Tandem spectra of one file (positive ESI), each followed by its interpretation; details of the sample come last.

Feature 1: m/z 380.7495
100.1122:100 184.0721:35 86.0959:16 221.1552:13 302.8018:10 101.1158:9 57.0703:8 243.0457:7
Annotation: Fragments with one fitting formula: 100.1122 C6H14N+, 86.0959 C5H12N+, 57.0703 C4H9+. The spectrum may be mixed. It comes off at 1077 s. CE 32.

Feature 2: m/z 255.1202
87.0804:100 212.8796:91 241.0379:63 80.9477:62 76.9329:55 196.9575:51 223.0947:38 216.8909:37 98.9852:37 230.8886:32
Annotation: Mass differences fit CH4O to 223.0947. Fragments with one fitting formula: 87.0804 C5H11O+. The spectrum may be mixed. It comes off at 1081 s. CE 32.

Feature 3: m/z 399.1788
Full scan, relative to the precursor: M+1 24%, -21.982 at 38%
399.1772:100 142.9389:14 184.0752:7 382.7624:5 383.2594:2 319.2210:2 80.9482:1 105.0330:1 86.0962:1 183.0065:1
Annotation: Fragments with one fitting formula: 86.0962 C5H12N+. It comes off at 1084 s. CE 32.

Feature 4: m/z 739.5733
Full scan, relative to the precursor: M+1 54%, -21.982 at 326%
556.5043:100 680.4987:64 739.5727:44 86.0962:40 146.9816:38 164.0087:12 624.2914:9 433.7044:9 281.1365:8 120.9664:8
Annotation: Ion formula C40H81N2NaO6P+; adduct and structure open. Likely class: Sphingolipids. Estimated probability 0.98. It comes off at 1089 s. CE 32.
Fragment ions: m/z 739.5727 C40H81N2NaO6P+ (precursor); m/z 680.4987 C37H72NNaO6P+; m/z 164.0087 C2H8NNaO4P+; m/z 146.9816 C2H5NaO4P+; m/z 86.0962 C5H12N+

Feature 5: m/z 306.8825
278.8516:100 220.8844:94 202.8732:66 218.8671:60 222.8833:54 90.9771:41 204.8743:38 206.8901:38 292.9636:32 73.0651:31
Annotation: Reads as inorganic or metal-containing ion. Estimated probability 0.80. The spectrum may be mixed. It comes off at 1089 s. CE 32.

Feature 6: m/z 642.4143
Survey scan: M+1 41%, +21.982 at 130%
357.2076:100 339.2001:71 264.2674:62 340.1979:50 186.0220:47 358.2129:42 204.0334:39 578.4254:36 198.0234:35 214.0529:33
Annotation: No confident match or formula. It comes off at 1092 s. CE 32.

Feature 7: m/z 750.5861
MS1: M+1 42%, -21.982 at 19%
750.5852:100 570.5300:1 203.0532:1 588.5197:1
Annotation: Best ion formula, uncertain: C42H81NNaO8+. Estimated probability 0.54. It comes off at 1093 s. CE 32.
Fragment ions: m/z 750.5852 C42H81NNaO8+ (precursor); m/z 588.5197 C34H70NO6+; m/z 203.0532 C6H12NaO6+

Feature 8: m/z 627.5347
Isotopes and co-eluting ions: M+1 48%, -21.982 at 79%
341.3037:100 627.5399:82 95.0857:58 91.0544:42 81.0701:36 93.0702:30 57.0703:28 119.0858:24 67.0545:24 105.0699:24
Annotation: Fragments with one fitting formula: 119.0858 C9H11+, 105.0699 C8H9+, 95.0857 C7H11+, 93.0702 C7H9+, 91.0544 C7H7+, 81.0701 C6H9+, 67.0545 C5H7+, 57.0703 C4H9+. Commonly read as 91.0544 (benzyl or tropylium), though other structures fit. It comes off at 1097 s. CE 32.

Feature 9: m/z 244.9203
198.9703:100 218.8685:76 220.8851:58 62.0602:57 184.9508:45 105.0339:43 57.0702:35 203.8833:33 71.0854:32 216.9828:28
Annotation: Reads as inorganic or metal-containing ion. Estimated probability 0.80. The spectrum may be mixed. It comes off at 1099 s. CE 32.

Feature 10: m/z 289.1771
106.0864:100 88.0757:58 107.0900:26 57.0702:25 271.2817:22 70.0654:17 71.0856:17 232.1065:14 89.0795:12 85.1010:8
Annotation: Fragments with one fitting formula: 106.0864 C4H12NO2+, 88.0757 C4H10NO+, 85.1010 C6H13+, 71.0856 C5H11+, 70.0654 C4H8N+, 57.0702 C4H9+. Commonly read as 70.0654 (proline immonium), though other structures fit. The spectrum may be mixed. It comes off at 1102 s. CE 32.

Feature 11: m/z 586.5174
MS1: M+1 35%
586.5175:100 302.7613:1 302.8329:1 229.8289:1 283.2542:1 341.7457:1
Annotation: Reads as inorganic or metal-containing ion. Estimated probability 0.65. It comes off at 1103 s. CE 32.

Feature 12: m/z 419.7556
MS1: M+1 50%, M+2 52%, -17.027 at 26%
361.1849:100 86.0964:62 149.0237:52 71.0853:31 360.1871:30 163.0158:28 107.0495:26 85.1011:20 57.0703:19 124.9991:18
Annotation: Fragments with one fitting formula: 107.0495 C7H7O+, 86.0964 C5H12N+, 85.1011 C6H13+, 71.0853 C5H11+, 57.0703 C4H9+. It comes off at 1103 s. CE 32.

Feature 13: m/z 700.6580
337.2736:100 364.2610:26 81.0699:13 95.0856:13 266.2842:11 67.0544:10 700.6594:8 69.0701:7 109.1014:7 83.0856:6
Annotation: Ranked ion formulas (unconfirmed): C46H86NO3+ 0.23. Fragments with one fitting formula: 109.1014 C8H13+, 95.0856 C7H11+, 83.0856 C6H11+, 81.0699 C6H9+, 69.0701 C5H9+, 67.0544 C5H7+. The spectrum may be mixed. It comes off at 1110 s. CE 32.

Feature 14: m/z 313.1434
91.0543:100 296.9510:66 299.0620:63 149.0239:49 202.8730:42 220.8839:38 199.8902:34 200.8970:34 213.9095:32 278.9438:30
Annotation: Fragments with one fitting formula: 91.0543 C7H7+. Commonly read as 91.0543 (benzyl or tropylium), though other structures fit. The spectrum may be mixed. It comes off at 1119 s. CE 32.

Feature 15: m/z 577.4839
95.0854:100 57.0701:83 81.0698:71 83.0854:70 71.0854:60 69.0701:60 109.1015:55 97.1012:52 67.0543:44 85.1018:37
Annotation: Best ion formula, uncertain: C36H65O5+. The spectrum may be mixed. It comes off at 1119 s. CE 32.
Fragment ions: m/z 109.1015 C8H13+; m/z 97.1012 C7H13+; m/z 95.0854 C7H11+; m/z 85.1018 C6H13+; m/z 83.0854 C6H11+; m/z 81.0698 C6H9+; m/z 71.0854 C5H11+; m/z 69.0701 C5H9+; m/z 67.0543 C5H7+; m/z 57.0701 C4H9+

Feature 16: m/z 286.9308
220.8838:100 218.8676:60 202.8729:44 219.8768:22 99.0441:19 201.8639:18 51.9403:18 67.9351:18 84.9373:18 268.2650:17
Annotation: Reads as inorganic or metal-containing ion. Estimated probability 0.80. It comes off at 1121 s. CE 32.

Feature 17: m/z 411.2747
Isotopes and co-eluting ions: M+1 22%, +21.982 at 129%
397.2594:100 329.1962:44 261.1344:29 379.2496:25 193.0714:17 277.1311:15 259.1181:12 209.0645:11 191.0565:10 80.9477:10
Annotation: Ranked ion formulas (unconfirmed): C23H39O6+ 0.63. The first would be C23H38O6 as [M+H]+. Under C23H39O6+: main product ions: 397.2594 C22H37O6+, 379.2496 C22H35O5+, 329.1962 C17H29O6+, 261.1344 C12H21O6+, 259.1181 C12H19O6+, 193.0714 C7H13O6+. Mass differences fit CH4O to 379.2496. It comes off at 1125 s. CE 32.

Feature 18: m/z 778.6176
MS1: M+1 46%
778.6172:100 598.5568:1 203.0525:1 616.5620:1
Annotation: Ion formula C44H85NNaO8+; adduct and structure open. Likely class: Sphingolipids. Another ion of the same compound would help confirm this. Estimated probability 0.98. It comes off at 1130 s. CE 32.
Fragment ions: m/z 778.6172 C44H85NNaO8+ (precursor); m/z 203.0525 C6H12NaO6+

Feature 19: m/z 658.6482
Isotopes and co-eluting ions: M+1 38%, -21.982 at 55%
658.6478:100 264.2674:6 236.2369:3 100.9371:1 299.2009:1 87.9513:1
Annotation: [M+Na]+ of C42H85NO2; a weak lead is N-[(2S,3R)-3-hydroxyoctadecan-2-yl]tetracosanamide, CCCCCCCCCCCCCCCCCCCCCCCC(=O)NC(C)C(O)CCCCCCCCCCCCCCC or something close to it. Another ion of the same compound would help confirm this. Estimated probability 0.53. It comes off at 1130 s. CE 32.
Fragment ions: m/z 658.6478 C42H85NNaO2+ (precursor); m/z 264.2674 C16H35NNa+; m/z 236.2369 C16H30N+

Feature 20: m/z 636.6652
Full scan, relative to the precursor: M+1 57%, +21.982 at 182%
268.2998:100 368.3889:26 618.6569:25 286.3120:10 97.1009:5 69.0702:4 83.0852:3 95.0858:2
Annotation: [M+H]+ of C42H85NO2; a weak lead is N-[(2S,3R)-3-hydroxyoctadecan-2-yl]tetracosanamide, CCCCCCCCCCCCCCCCCCCCCCCC(=O)NC(C)C(O)CCCCCCCCCCCCCCC or something close to it. Estimated probability 0.58. It comes off at 1131 s. CE 32.
Chance of each structure for C42H85NO2 [M+H]+: 58% N-[(2S,3R)-3-hydroxyoctadecan-2-yl]tetracosanamide, CCCCCCCCCCCCCCCCCCCCCCCC(=O)NC(C)C(O)CCCCCCCCCCCCCCC; 8% N-(1-hydroxyoctadecan-2-yl)tetracosanamide, CCCCCCCCCCCCCCCCCCCCCCCC(=O)NC(CO)CCCCCCCCCCCCCCCC; 34% other
Fragment ions: m/z 618.6569 C42H84NO+; m/z 368.3889 C24H50NO+; m/z 268.2998 C18H38N+; m/z 97.1009 C7H13+; m/z 69.0702 C5H9+

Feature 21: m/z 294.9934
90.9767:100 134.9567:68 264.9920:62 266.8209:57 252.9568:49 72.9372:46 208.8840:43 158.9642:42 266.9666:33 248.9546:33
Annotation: Reads as inorganic or metal-containing ion. Estimated probability 0.80. The spectrum may be mixed. It comes off at 1134 s. CE 32.

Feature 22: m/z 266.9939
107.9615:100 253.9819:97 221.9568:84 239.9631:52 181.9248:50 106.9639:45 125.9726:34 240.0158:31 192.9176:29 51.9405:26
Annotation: Reads as inorganic or metal-containing ion. Estimated probability 0.80. It comes off at 1134 s. CE 32.

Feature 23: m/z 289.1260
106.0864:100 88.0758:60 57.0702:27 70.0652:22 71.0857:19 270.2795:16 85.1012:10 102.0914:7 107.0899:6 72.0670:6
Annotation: Fragments with one fitting formula: 106.0864 C4H12NO2+, 102.0914 C5H12NO+, 88.0758 C4H10NO+, 85.1012 C6H13+, 71.0857 C5H11+, 70.0652 C4H8N+, 57.0702 C4H9+. Commonly read as 70.0652 (proline immonium), though other structures fit. The spectrum may be mixed. It comes off at 1140 s. CE 32.

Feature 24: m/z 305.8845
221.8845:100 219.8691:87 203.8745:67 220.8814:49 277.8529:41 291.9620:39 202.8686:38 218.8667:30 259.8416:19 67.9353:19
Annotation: Reads as inorganic or metal-containing ion. Estimated probability 0.80. The spectrum may be mixed. It comes off at 1142 s. CE 32.

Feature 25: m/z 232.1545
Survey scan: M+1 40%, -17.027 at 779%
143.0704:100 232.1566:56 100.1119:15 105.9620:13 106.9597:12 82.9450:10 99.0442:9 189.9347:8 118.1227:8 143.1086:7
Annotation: Mass differences fit C5H8O4 to 100.1119. Fragments with one fitting formula: 143.0704 C7H11O3+, 118.1227 C6H16NO+, 100.1119 C6H14N+, 99.0442 C5H7O2+. It comes off at 1142 s. CE 32.

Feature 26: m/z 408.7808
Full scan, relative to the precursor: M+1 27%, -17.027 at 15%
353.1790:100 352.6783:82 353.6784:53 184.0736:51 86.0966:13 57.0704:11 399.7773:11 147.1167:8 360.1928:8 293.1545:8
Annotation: Fragments with one fitting formula: 147.1167 C11H15+, 86.0966 C5H12N+, 57.0704 C4H9+. It comes off at 1144 s. CE 32.

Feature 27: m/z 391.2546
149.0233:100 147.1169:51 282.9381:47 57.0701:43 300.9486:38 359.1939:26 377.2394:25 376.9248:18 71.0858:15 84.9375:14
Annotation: Fragments with one fitting formula: 147.1169 C11H15+, 71.0858 C5H11+, 57.0701 C4H9+. The spectrum may be mixed. It comes off at 1146 s. CE 32.

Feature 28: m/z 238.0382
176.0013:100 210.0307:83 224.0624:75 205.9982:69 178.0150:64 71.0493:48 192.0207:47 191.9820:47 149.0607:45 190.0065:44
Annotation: Fragments with one fitting formula: 71.0493 C4H7O+. The spectrum may be mixed. It comes off at 1155 s. CE 32.

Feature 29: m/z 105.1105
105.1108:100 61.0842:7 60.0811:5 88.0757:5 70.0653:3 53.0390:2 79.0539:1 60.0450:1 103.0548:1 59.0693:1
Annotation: Unknown. The spectrum may be mixed. It comes off at 1156 s. CE 32.

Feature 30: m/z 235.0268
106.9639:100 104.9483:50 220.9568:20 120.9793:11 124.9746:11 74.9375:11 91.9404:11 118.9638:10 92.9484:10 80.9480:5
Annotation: Reads as inorganic or metal-containing ion. Estimated probability 0.80. The spectrum may be mixed. It comes off at 1157 s. CE 32.

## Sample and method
Source: Homo sapiens
Mass spectrometer: Thermo Q Exactive HF-X Orbitrap
Preparation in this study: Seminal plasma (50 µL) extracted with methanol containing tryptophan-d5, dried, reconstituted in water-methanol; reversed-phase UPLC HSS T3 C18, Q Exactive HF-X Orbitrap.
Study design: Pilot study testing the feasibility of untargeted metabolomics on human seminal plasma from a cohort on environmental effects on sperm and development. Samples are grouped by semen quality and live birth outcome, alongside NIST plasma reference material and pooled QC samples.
This injection: birth outcome: Not-live birth; material: seminal plasma; clinical group: low semen quality; seminal quality: LSQ
Dataset: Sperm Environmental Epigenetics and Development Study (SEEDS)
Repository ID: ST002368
